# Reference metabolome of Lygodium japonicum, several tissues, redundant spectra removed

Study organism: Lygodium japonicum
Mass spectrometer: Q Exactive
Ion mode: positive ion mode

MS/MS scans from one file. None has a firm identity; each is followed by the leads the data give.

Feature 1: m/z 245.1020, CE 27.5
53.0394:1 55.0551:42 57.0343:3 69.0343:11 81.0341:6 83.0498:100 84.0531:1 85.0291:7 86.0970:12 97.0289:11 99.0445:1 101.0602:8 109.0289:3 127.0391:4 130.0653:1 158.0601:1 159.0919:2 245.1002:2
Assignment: Losses from the precursor: C6H10O5 to 83.0498. Low-mass fragments fit 101.0602 C5H9O2+, 97.0289 C5H5O2+, 86.0970 C5H12N+, 85.0291 C4H5O2+, 83.0498 C5H7O+, 81.0341 C5H5O+.

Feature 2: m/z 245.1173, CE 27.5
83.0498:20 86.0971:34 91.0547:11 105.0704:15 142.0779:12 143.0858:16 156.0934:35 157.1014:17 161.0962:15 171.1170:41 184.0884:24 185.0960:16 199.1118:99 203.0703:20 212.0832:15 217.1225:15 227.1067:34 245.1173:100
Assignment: Losses from the precursor: H2O to 227.1067, C3H6 to 203.0703, CH2O2 to 199.1118, C2H2O3 to 171.1170. Low-mass fragments fit 171.1170 C13H15+, 157.1014 C12H13+, 143.0858 C11H11+, 105.0704 C8H9+, 91.0547 C7H7+, 86.0971 C5H12N+, 83.0498 C5H7O+. Often a marker: 86.0971 (leucine or isoleucine immonium); isomers are possible.

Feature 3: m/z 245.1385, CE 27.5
55.0551:34[C4H7+ (loss of C8H14O5)] 67.0551:33[C5H7+ (loss of C7H14O5)] 79.0548:25[C6H7+ (loss of C6H14O5)] 81.0707:25[C6H9+ (loss of C6H12O5)] 83.0498:100[C5H7O+ (loss of C7H14O4)] 91.0551:28[C7H7+ (loss of C5H14O5)] 111.0445:63[C6H7O2+ (loss of C6H14O3)] 132.0809:54 143.0857:25[C11H11+ (loss of CH10O5)] 145.1009:28[C11H13+ (loss of CH8O5)] 159.0918:96 163.0390:26 163.1117:36[C11H15O+ (loss of CH6O4)] 181.1223:53[C11H17O2+ (loss of CH2O2 + H2O)] 185.0709:50 191.1066:49[C12H15O2+ (loss of 3 H2O)] 227.0817:39 227.1272:37
Assignment: Ion C12H21O5+, likely [M+H]+ of C12H20O5; structure open.
Chance of each structure for C12H20O5 [M+H]+: 0.16 4-Oxododecanedioic acid, O=C(O)CCCCCCCC(=O)CCC(=O)O; 0.08 6-Oxododecanedioic acid, O=C(O)CCCCCC(=O)CCCCC(=O)O; 0.76 none of these

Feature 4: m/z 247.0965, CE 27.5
55.0551:10[C4H7+ (loss of C10H8O4)] 69.0171:2 83.0498:24[C5H7O+ (loss of C9H8O3)] 91.0548:12[C7H7+ (loss of C7H8O4)] 107.0496:1 119.0494:30[C8H7O+ (loss of C6H8O3)] 147.0440:100[C9H7O2+ (loss of C5H8O2)] 148.0477:2 165.0547:4 247.0965:3[precursor]
Assignment: [M+H]+ of C14H14O4; best candidate, uncertain: O=C(C=Cc1ccc(O)cc1)OC1CC=CC1O. Class: Cinnamic acids and derivatives.
Chance of each structure for C14H14O4 [M+H]+: 0.61 O=C(C=Cc1ccc(O)cc1)OC1CC=CC1O; 0.39 none of these

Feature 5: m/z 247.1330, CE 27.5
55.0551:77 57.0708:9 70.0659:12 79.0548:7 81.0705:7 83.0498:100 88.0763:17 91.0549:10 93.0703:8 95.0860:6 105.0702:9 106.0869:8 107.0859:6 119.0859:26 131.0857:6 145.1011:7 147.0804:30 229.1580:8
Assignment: Low-mass fragments fit 147.0804 C10H11O+, 145.1011 C11H13+, 131.0857 C10H11+, 119.0859 C9H11+, 107.0859 C8H11+, 105.0702 C8H9+, 95.0860 C7H11+, 93.0703 C7H9+, 91.0549 C7H7+, 88.0763 C4H10NO+, 83.0498 C5H7O+, 81.0705 C6H9+, 79.0548 C6H7+.

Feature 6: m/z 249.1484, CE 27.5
69.0343:100[C4H5O+ (loss of C11H16O2)] 91.0547:19[C7H7+ (loss of C8H14O3)] 93.0704:15[C7H9+ (loss of C8H12O3)] 95.0497:14[C6H7O+ (loss of C9H14O2)] 105.0703:19[C8H9+ (loss of C7H12O3)] 109.0288:23[C6H5O2+ (loss of C9H16O)] 119.0858:35[C9H11+ (loss of C6H10O3)] 145.1012:12[C11H13+ (loss of C4H8O3)] 147.0439:12[C9H7O2+ (loss of C6H14O)] 147.0803:25[C10H11O+ (loss of C5H10O2)] 163.1117:13[C11H15O+ (loss of C4H6O2)] 174.1154:19 175.0756:16[C11H11O2+ (loss of C4H10O)] 193.0861:51[C11H13O3+ (loss of C4H8)] 203.1556:21 213.1272:25[C15H17O+ (loss of 2 H2O)] 231.1384:15[C15H19O2+ (loss of H2O)] 249.1512:44[precursor]
Assignment: Ion C15H21O3+, likely [M+H]+ of C15H20O3; structure open.

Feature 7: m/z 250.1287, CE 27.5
57.0342:1 61.0293:1 69.0342:3 70.0659:2 81.0341:1 85.0291:22[C4H5O2+ (loss of C6H15NO4)] 88.0763:100[C4H10NO+ (loss of C6H10O5)] 89.0797:1 97.0289:3 98.9847:16 109.0287:2 127.0391:4 136.0619:7 145.0497:1 250.1292:4[precursor]
Assignment: Ion C10H20NO6+, likely [M+H]+ of C10H19NO6; structure open.

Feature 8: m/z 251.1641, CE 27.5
55.0551:12[C4H7+ (loss of C11H16O3)] 67.0551:25[C5H7+ (loss of C10H16O3)] 69.0707:81[C5H9+ (loss of C10H14O3)] 79.0549:10[C6H7+ (loss of C9H16O3)] 81.0706:20[C6H9+ (loss of C9H14O3)] 93.0705:15[C7H9+ (loss of C8H14O3)] 95.0497:21[C6H7O+ (loss of C9H16O2)] 95.0861:19[C7H11+ (loss of C8H12O3)] 97.0289:100[C5H5O2+ (loss of C10H18O)] 98.9846:35 107.0859:14[C8H11+ (loss of C7H12O3)] 111.0444:34[C6H7O2+ (loss of C9H16O)] 111.1171:19[C8H15+ (loss of C7H8O3)] 121.1013:10[C9H13+ (loss of C6H10O3)] 123.1171:12[C9H15+ (loss of C6H8O3)] 135.1169:15[C10H15+ (loss of C5H8O3)] 157.0496:22 251.1636:15[precursor]
Assignment: Ion C15H23O3+, likely [M+H]+ of C15H22O3; structure open.
